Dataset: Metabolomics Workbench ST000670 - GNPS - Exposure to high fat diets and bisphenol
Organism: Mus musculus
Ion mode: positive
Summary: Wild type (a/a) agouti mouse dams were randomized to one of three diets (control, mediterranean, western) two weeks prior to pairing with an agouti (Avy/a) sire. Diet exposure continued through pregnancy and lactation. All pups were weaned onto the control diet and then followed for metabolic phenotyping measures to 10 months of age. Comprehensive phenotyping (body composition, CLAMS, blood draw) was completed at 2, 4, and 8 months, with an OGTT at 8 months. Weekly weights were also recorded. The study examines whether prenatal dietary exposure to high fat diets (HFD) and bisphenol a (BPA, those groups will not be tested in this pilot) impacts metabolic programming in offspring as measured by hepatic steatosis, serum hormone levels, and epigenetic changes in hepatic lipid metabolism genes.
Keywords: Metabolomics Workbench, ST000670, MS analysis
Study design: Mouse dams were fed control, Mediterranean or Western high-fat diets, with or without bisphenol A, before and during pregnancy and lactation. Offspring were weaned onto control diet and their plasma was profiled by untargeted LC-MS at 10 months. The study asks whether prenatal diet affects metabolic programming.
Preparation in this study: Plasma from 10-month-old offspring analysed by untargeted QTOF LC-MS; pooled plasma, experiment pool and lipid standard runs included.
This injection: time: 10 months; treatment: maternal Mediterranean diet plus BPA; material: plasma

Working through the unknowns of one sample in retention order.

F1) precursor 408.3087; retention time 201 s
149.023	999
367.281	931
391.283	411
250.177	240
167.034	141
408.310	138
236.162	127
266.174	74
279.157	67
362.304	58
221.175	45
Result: Ion C24H42NO4+, likely [M+NH4]+ of C24H38O4; structure open. Likely class: Benzene and substituted derivatives. This scan alone may not settle the call.
Assigned peaks: 149.023 = C8H5O3+; 167.034 = C8H7O4+; 221.175 = C11H25O4+; 266.174 = C15H24NO3+; 279.157 = C16H23O4+; 362.304 = C23H40NO2+; 391.283 = C24H39O4+; 408.310 = precursor
Candidates for C24H38O4 [M+NH4]+, with the chance of each: Bis(2-ethylhexyl) terephthalate, CCCCC(CC)COC(=O)c1ccc(C(=O)OCC(CC)CCCC)cc1: 30%; bis(2-ethylhexyl) benzene-1,3-dicarboxylate, CCCCC(CC)COC(=O)c1cccc(C(=O)OCC(CC)CCCC)c1: 8%; dioctyl benzene-1,4-dicarboxylate, CCCCCCCCOC(=O)c1ccc(C(=O)OCCCCCCCC)cc1: 5%; bis(6-methylheptyl) benzene-1,3-dicarboxylate, CC(C)CCCCCOC(=O)c1cccc(C(=O)OCCCCCC(C)C)c1: 4%; dioctyl benzene-1,3-dicarboxylate, CCCCCCCCOC(=O)c1cccc(C(=O)OCCCCCCCC)c1: 3%; not listed: 50%

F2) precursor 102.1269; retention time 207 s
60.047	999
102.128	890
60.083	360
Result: Tentative composition C6H16N+. Much of the strong signal is not assigned to this ion.

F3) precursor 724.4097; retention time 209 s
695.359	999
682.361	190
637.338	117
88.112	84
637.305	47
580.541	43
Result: Losses from the precursor: C3H6 to 682.361. Low-mass fragments fit 88.112 C5H14N+.

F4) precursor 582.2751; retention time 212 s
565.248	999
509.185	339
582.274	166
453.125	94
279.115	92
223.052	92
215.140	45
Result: Tentative composition C29H46NO7P2+.
Assigned peaks: 223.052 = C11H12O3P+; 453.125 = C21H27O7P2+; 509.185 = C25H35O7P2+; 565.248 = C29H43O7P2+; 582.274 = precursor

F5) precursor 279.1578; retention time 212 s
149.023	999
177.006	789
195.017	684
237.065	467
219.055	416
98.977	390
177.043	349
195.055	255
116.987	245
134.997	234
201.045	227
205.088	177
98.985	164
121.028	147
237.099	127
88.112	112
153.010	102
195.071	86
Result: Ion formula C16H23O4+; adduct and structure open. This scan alone may not settle the call. Much of the strong signal is not assigned to this ion.

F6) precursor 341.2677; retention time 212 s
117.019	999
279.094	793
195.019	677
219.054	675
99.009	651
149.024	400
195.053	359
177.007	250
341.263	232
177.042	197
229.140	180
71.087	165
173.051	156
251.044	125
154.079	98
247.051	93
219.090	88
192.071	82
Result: Ion C20H37O4+, likely [M+H]+ of C20H36O4; structure open.

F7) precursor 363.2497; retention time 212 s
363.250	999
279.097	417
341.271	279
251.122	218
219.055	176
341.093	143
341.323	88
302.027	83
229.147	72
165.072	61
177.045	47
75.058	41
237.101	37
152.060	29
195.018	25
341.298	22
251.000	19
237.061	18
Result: Ion formula C20H36NaO4+; adduct and structure open. Another ion of the same compound would help confirm this. Much of the strong signal is not assigned to this ion.

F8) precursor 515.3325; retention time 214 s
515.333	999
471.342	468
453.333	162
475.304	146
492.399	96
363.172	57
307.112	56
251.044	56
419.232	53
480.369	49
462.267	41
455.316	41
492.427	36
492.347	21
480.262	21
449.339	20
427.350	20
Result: Losses from the precursor: CO2 to 471.342. Candidate ion formulas, none certain: C26H47N2O8+ (score 0.19, explains 61%).

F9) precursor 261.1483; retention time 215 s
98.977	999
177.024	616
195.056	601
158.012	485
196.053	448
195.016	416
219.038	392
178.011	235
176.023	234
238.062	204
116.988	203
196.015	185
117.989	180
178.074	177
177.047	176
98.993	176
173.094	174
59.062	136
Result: Tentative composition C16H21O3+. Another ion of the same compound would help confirm this. Much of the strong signal is not assigned to this ion.

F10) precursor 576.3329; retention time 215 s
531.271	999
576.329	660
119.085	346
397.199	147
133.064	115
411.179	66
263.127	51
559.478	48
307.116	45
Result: Candidate ion formulas, none certain: C35H46NO6+ (score 0.17, explains 85%).

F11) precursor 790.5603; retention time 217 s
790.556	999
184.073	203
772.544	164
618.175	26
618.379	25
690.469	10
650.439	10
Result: Tentative composition C42H81NO10P+. Likely class: Glycerophospholipids.
Assigned peaks: 184.073 = C5H15NO4P+; 618.379 = C31H57NO9P+; 650.439 = C33H65NO9P+; 690.469 = C36H69NO9P+; 772.544 = C42H79NO9P+; 790.556 = precursor

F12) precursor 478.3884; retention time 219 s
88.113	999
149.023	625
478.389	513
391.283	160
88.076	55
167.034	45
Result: Tentative composition C29H52NO4+.
Assigned peaks: 88.076 = C4H10NO+; 88.113 = C5H14N+; 149.023 = C8H5O3+; 167.034 = C8H7O4+; 391.283 = C24H39O4+; 478.389 = precursor

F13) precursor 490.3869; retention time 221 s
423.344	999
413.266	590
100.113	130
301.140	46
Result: Tentative composition C30H52NO4+.
Assigned peaks: 100.113 = C6H14N+; 423.344 = C26H47O4+

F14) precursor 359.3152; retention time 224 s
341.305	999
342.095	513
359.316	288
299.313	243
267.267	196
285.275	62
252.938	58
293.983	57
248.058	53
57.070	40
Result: A weak lead: MG 18:0, C21H42O4, [M+H]+.
Assigned peaks: 57.070 = C4H9+; 267.267 = C18H35O+; 341.305 = C21H41O3+; 359.316 = precursor

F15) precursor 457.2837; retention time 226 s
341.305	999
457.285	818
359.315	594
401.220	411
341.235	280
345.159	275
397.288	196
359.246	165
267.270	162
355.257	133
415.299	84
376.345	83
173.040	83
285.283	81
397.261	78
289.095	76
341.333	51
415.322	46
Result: Tentative composition C28H42O3P+. May be an in-source fragment.

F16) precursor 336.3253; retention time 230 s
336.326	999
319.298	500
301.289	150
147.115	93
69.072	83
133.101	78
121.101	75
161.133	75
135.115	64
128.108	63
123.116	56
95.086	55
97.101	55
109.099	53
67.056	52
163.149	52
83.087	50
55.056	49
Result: A weak lead: FA 22:2 amide, C22H41NO, [M+H]+. This scan alone may not settle the call.
Assigned peaks: 95.086 = C7H11+; 97.101 = C7H13+; 121.101 = C9H13+; 123.116 = C9H15+; 128.108 = C7H14NO+; 133.101 = C10H13+; 161.133 = C12H17+; 163.149 = C12H19+; 301.289 = C22H37+; 319.298 = C22H39O+; 336.326 = precursor

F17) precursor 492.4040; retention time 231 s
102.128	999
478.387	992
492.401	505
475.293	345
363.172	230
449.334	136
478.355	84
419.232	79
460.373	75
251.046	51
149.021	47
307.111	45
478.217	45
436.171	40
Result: Tentative composition C30H54NO4+. This scan alone may not settle the call.
Assigned peaks: 102.128 = C6H16N+; 478.387 = C29H52NO4+; 492.401 = precursor

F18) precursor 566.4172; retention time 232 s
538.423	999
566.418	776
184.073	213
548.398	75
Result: Probably LPC 21:0, C29H60NO7P, as [M+H]+.
Assigned peaks: 184.073 = C5H15NO4P+; 538.423 = C28H61NO6P+; 566.418 = precursor

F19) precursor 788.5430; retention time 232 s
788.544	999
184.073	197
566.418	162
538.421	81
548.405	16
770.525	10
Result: Tentative composition C42H79NO10P+. Likely class: Glycerophospholipids.
Assigned peaks: 184.073 = C5H15NO4P+; 538.421 = C28H61NO6P+; 548.405 = C29H59NO6P+; 566.418 = C29H61NO7P+; 788.544 = precursor

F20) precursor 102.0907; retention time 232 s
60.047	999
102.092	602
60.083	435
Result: Tentative composition C5H12NO+.

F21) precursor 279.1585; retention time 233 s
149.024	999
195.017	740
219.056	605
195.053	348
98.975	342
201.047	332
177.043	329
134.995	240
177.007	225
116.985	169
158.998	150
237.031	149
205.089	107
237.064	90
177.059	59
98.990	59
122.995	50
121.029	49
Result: Ion C16H23O4+, likely [M+H]+ of C16H22O4; structure open. Much of the strong signal is not assigned to this ion.

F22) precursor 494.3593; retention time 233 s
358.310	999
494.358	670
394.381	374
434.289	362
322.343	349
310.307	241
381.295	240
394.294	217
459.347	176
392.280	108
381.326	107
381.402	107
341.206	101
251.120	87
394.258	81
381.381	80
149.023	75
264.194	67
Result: Ion formula C25H53NO6P+; adduct and structure open. This scan alone may not settle the call.

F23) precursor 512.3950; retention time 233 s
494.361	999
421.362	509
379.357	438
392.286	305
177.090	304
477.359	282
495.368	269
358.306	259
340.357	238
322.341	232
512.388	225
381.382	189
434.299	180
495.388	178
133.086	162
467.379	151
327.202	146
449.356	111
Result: Tentative composition C29H54NO6+.
Assigned peaks: 177.090 = C11H13O2+; 340.357 = C22H46NO+; 379.357 = C25H47O2+; 477.359 = C29H49O5+; 495.368 = C29H51O6+

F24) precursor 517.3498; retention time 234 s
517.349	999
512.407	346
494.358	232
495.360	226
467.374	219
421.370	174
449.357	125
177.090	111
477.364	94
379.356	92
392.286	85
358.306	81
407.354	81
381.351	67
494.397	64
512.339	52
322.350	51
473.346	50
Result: Tentative composition C29H50NaO6+. Another ion of the same compound would help confirm this.

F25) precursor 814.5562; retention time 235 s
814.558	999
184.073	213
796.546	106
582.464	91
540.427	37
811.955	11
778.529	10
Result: Tentative composition C44H81NO10P+. Likely class: Glycerophospholipids.
Assigned peaks: 184.073 = C5H15NO4P+; 540.427 = C31H58NO6+; 582.464 = C34H65NO4P+; 796.546 = C44H79NO9P+; 814.558 = precursor
